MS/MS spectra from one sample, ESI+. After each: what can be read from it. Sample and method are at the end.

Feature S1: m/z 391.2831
"355.262","999" C24H35O2+ (loss of 2 H2O)
"373.270","810" C24H37O3+ (loss of H2O)
"309.254","645" C23H33+ (loss of CH6O4)
"337.253","301" C24H33O+ (loss of 3 H2O)
"356.264","296"
"391.283","290" C24H39O4+ (precursor)
"145.102","261"
"375.282","133"
"201.166","132"
"371.208","114"
"310.255","105"
"374.282","97"
"228.196","88"
"107.084","85" C8H11+
"199.147","85" C15H19+
"149.130","76"
"357.196","74"
"213.154","70"
"389.271","70"
"119.084","65" C9H11+
"209.125","65"
"353.199","65"
-> [M+H]+ of C24H38O4; probably 12-Ketolithocholic acid, CC(CCC(=O)O)C1CCC2C3CCC4CC(O)CCC4(C)C3CC(=O)C12C or a near isomer. Class: Steroids and steroid derivatives. Eluted at 6.3 min.
Ranked candidates for C24H38O4 [M+H]+: 12-Ketolithocholic acid, CC(CCC(=O)O)C1CCC2C3CCC4CC(O)CCC4(C)C3CC(=O)C12C (0.49) | CC(CCC(=O)O)C1CCC2C3CCC4CCCCC4(C)C3C(=O)C(O)C12C (0.07) | 3beta-Hydroxy-11-oxo-5beta-cholan-24-oic Acid, CC(CCC(=O)O)C1CCC2C3CCC4CC(O)CCC4(C)C3C(=O)CC12C (0.04) | 3a,7k-chenodeoxy-cholic-acid, CC(CCC(=O)O)C1CCC2C3C(=O)CC4CC(O)CCC4(C)C3CCC12C (0.04) | 7beta-Hydroxy-12-oxo-5beta-cholan-24-oic Acid, CC(CCC(=O)O)C1CCC2C3C(O)CC4CCCCC4(C)C3CC(=O)C12C (0.04) | none of these (0.32)

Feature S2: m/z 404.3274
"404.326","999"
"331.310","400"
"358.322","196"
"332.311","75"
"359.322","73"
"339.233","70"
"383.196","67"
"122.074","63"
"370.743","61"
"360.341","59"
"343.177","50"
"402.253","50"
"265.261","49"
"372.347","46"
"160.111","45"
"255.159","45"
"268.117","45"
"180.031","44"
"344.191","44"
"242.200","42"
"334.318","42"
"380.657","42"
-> Best ion formula, uncertain: C24H42N3O2+. This scan alone may not settle the call. Eluted at 6.5 min.

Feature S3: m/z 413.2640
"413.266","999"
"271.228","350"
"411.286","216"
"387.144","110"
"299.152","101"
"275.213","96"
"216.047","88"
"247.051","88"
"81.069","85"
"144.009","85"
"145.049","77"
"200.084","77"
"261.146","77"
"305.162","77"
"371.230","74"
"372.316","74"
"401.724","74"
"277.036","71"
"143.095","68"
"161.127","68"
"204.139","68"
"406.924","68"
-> Best ion formula, uncertain: C24H38NaO4+. This scan alone may not settle the call. Eluted at 6.4 min.

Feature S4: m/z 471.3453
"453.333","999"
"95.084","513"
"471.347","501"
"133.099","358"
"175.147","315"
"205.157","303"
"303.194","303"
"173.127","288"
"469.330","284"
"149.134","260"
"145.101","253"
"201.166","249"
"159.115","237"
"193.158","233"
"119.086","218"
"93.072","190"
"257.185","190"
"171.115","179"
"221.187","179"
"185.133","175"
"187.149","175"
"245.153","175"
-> Likely formula C30H46O4 ([M+H]+, ion C30H47O4+). Eluted at 6.5 min.

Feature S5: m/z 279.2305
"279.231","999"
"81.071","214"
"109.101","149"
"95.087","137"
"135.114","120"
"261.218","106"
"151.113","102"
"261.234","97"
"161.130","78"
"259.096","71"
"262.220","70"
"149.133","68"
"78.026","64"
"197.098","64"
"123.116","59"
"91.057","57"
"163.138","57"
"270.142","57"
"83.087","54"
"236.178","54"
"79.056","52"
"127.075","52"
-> Small ions: 149.133 C11H17+, 109.101 C8H13+, 95.087 C7H11+, 83.087 C6H11+. Eluted at 6.3 min.

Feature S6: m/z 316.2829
"316.283","999" C18H38NO3+ (precursor)
"298.273","108" C18H36NO2+ (loss of H2O)
"280.261","52" C18H34NO+ (loss of 2 H2O)
"262.237","21" C14H32NO3+ (loss of C4H6)
"265.150","19"
"97.102","19" C7H13+
"281.259","18"
"107.085","17" C8H11+
"275.138","16"
"123.123","14"
"90.054","13" C3H8NO2+
"151.164","13"
"195.089","13"
"215.054","13"
"237.216","13"
"149.059","13"
"238.262","13"
"300.293","13"
"299.270","13"
"263.233","12" C18H31O+ (loss of 2 H2O + NH3)
"304.154","12"
"299.129","12"
-> Best ion formula, uncertain: C18H38NO3+. Eluted at 6.5 min.
Ranked candidates for C18H37NO3 [M+H]+: Prosopine, CC(O)CCCCCCCCCCC1CCC(O)C(CO)N1 (0.19) | none of these (0.81)

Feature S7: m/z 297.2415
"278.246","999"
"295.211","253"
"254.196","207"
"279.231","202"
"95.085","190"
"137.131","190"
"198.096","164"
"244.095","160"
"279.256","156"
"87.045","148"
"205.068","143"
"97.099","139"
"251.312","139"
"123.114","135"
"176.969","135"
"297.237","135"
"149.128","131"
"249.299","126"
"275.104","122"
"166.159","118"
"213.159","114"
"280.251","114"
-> Best ion formula, uncertain: C18H33O3+. Much of the strong signal is not assigned to this ion. Eluted at 6.4 min.

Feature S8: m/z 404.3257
"404.326","999" C24H42N3O2+ (precursor)
"331.309","274" C22H39N2+ (loss of C2H3NO2)
"358.317","198" C23H40N3+ (loss of CH2O2)
"360.337","126" C23H42N3+ (loss of CO2)
"332.320","49"
"329.297","47" C22H37N2+ (loss of C2H5NO2)
"402.305","47"
"342.112","44"
"358.288","43"
"372.688","42"
"243.177","41"
"292.035","41"
"320.712","41"
"341.292","41" C23H37N2+ (loss of CH5NO2)
"350.655","40"
"296.136","36"
"187.871","35"
"339.221","34"
"402.345","34"
"328.227","32"
"225.166","31"
"333.172","31"
-> Likely formula C24H41N3O2 ([M+H]+, ion C24H42N3O2+). Class: Carboxylic acids and derivatives. This scan alone may not settle the call. Eluted at 6.5 min.
Ranked candidates for C24H41N3O2 [M+H]+: CCCCCCCCC=CCCCCCCCC1NC(C(=O)O)Cc2[nH]cnc21 (in silico) (0.18) | none of these (0.82)

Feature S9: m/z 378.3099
"378.309","999" C22H40N3O2+ (precursor)
"305.294","312" C20H37N2+ (loss of C2H3NO2)
"332.305","130" C21H38N3+ (loss of CH2O2)
"358.276","89"
"122.071","52" C6H8N3+
"333.300","37"
"334.318","34" C21H40N3+ (loss of CO2)
"371.186","31"
"333.332","30"
"299.209","28"
"317.288","28"
"361.288","26"
"322.166","24"
"357.213","24"
"202.079","20"
"355.222","20"
"376.312","20"
"173.131","19" C13H17+
"287.136","19"
"334.086","19"
"332.198","19"
"275.250","18"
-> Likely formula C22H39N3O2 ([M+H]+, ion C22H40N3O2+). Class: Carboxylic acids and derivatives. This scan alone may not settle the call. Eluted at 6.3 min.
Ranked candidates for C22H39N3O2 [M+H]+: CCCCCCCCCCCCCCCC1NC(C(=O)O)Cc2[nH]cnc21 (in silico) (0.17) | none of these (0.83)

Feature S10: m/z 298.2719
"280.263","999" C18H34NO+ (loss of H2O)
"281.267","233"
"298.272","134" C18H36NO2+ (precursor)
"250.253","108" C17H32N+ (loss of CH4O2)
"262.255","66"
"279.206","63"
"95.082","52"
"251.259","52"
"81.070","43" C6H9+
"93.070","39"
"245.224","39"
"153.092","38"
"274.049","37"
"282.270","35"
"279.138","33"
"151.145","30"
"219.209","28"
"129.052","27"
"139.112","27"
"145.101","27"
"135.084","25"
"235.061","25"
-> Tentatively the lipid SPB 18:2;O2 (C18H35NO2, [M+H]+). Eluted at 6.6 min.

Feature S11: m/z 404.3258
"404.326","999" C24H42N3O2+ (precursor)
"331.311","342" C22H39N2+ (loss of C2H3NO2)
"358.321","118" C23H40N3+ (loss of CH2O2)
"339.218","51"
"396.116","48"
"143.085","46" C11H11+
"389.255","46"
"341.291","39" C23H37N2+ (loss of CH5NO2)
"183.026","36"
"164.020","35"
"211.023","34"
"361.276","33"
"227.111","31"
"338.209","31"
"387.281","31"
"268.028","30"
"280.102","30"
"297.195","30"
"332.276","30"
"346.185","30"
"360.294","30"
"329.886","29"
-> Likely formula C24H41N3O2 ([M+H]+, ion C24H42N3O2+). Class: Carboxylic acids and derivatives. This scan alone may not settle the call. Eluted at 6.5 min.
Ranked candidates for C24H41N3O2 [M+H]+: CCCCCCCCC=CCCCCCCCC1NC(C(=O)O)Cc2[nH]cnc21 (in silico) (0.18) | none of these (0.82)

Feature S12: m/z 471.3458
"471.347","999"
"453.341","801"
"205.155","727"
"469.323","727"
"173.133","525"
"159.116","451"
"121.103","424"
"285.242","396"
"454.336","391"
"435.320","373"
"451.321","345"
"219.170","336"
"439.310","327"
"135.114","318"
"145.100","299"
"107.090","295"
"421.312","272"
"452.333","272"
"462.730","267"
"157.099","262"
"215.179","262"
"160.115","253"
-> Best ion formula, uncertain: C30H47O4+. Eluted at 6.5 min.

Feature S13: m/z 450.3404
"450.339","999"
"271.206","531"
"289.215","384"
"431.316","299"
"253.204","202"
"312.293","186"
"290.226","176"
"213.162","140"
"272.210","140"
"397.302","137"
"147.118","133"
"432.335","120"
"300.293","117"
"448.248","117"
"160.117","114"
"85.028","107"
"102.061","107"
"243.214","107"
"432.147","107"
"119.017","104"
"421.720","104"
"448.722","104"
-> Small ions: 85.028 C4H5O2+. Eluted at 6.5 min.

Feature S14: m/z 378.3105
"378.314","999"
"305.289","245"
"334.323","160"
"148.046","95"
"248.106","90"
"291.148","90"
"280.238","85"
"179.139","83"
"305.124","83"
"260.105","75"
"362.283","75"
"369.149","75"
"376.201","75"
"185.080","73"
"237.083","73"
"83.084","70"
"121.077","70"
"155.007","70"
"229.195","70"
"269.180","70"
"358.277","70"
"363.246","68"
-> Mass differences fit CO2 to 334.323. Small ions: 83.084 C6H11+. Eluted at 6.4 min.

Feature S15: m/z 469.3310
"469.331","999" C30H45O4+ (precursor)
"451.320","466" C30H43O3+ (loss of H2O)
"439.319","196" C29H43O3+ (loss of CH2O)
"275.166","153"
"452.324","150"
"135.117","105" C10H15+
"207.172","90" C14H23O+
"95.086","90" C7H11+
"423.327","88" C29H43O2+ (loss of CH2O2)
"453.332","85"
"149.128","83"
"173.130","83"
"201.165","80" C15H21+
"411.280","76"
"177.160","71"
"219.174","71" C15H23O+
"231.139","71" C15H19O2+
"147.121","67"
"209.131","66" C16H17+
"133.099","65" C10H13+
"405.316","65" C29H41O+ (loss of CH2O2 + H2O)
"303.195","62" C19H27O3+
-> Best ion formula, uncertain: C30H45O4+. Eluted at 6.3 min.

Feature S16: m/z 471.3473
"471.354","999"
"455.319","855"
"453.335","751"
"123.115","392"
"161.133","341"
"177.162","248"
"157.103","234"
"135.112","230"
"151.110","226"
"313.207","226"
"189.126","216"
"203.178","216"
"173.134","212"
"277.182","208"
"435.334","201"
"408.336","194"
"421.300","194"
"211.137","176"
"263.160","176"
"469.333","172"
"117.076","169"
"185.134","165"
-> Mass differences fit H2O to 453.335. Small ions: 161.133 C12H17+. Eluted at 6.1 min.

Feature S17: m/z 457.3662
"457.365","999" C30H49O3+ (precursor)
"439.356","759" C30H47O2+ (loss of H2O)
"189.164","661" C14H21+
"233.191","612" C16H25O+
"201.159","542"
"205.156","530" C14H21O+
"119.085","449" C9H11+
"421.350","395"
"215.176","375" C16H23+
"147.118","365" C11H15+
"159.119","333"
"409.342","318" C29H45O+ (loss of CH4O2)
"95.087","289"
"121.100","279" C9H13+
"175.144","266"
"199.152","266"
"173.131","252" C13H17+
"207.174","232" C14H23O+
"161.132","222" C12H17+
"213.163","222" C16H21+
"177.159","220"
"223.166","212"
-> Likely formula C30H48O3 ([M+H]+, ion C30H49O3+). Eluted at 6.5 min.

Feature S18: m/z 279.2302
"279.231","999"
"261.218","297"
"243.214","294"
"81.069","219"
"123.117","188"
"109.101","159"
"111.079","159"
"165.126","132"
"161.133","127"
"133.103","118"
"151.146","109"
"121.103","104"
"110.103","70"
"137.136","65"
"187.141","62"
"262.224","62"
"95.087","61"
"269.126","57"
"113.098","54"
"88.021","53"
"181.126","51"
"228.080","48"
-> Ion formula C18H31O2+; adduct and structure open. Possibly formed in the source. Eluted at 6.2 min.

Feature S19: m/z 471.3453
"471.348","999" C30H47O4+ (precursor)
"453.338","989" C30H45O3+ (loss of H2O)
"189.161","323" C14H21+
"173.133","285" C13H17+
"441.334","272" C29H45O3+ (loss of CH2O)
"217.157","265" C15H21O+
"454.334","265"
"161.127","260"
"203.176","235"
"135.117","225" C10H15+
"231.136","189" C15H19O2+
"277.176","187"
"435.324","184" C30H43O2+ (loss of 2 H2O)
"175.149","179" C13H19+
"215.173","179"
"287.199","179" C19H27O2+
"187.146","177" C14H19+
"121.100","172" C9H13+
"303.195","172" C19H27O3+
"163.145","169"
"245.157","166"
"413.317","166"
-> Likely formula C30H46O4 ([M+H]+, ion C30H47O4+). Eluted at 6.2 min.

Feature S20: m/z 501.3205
"483.308","999" C30H43O5+ (loss of H2O)
"501.318","647" C30H45O6+ (precursor)
"455.315","367" C29H43O4+ (loss of CH2O2)
"465.297","342" C30H41O4+ (loss of 2 H2O)
"419.298","218"
"484.315","210"
"437.302","208" C29H41O3+ (loss of CH2O2 + H2O)
"487.344","180"
"235.169","171" C15H23O2+
"199.147","151" C15H19+
"121.100","149" C9H13+
"187.151","149"
"95.083","143"
"438.313","141"
"185.131","140" C14H17+
"217.156","134" C15H21O+
"203.140","125" C14H19O+
"149.130","121"
"229.159","121" C16H21O+
"183.119","119"
"171.115","115" C13H15+
"231.131","113"
-> Likely formula C30H44O6 ([M+H]+, ion C30H45O6+). Eluted at 6.3 min.

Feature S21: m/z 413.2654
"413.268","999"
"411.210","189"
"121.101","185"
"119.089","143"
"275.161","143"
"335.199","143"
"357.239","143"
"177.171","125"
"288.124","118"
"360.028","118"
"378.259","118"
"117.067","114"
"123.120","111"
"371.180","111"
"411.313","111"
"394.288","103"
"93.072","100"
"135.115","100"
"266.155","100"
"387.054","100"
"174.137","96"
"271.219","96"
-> Best ion formula, uncertain: C24H38NaO4+. This scan alone may not settle the call. Eluted at 6.4 min.

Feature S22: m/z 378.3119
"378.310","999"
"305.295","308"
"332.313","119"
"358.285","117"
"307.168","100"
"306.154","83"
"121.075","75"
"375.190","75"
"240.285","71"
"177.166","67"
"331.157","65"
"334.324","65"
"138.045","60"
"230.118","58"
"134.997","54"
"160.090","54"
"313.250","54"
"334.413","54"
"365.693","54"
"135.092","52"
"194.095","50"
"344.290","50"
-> Best ion formula, uncertain: C22H40N3O2+. This scan alone may not settle the call. Eluted at 6.3 min.

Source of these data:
Species: Mus musculus
Instrument: maXis
Preparation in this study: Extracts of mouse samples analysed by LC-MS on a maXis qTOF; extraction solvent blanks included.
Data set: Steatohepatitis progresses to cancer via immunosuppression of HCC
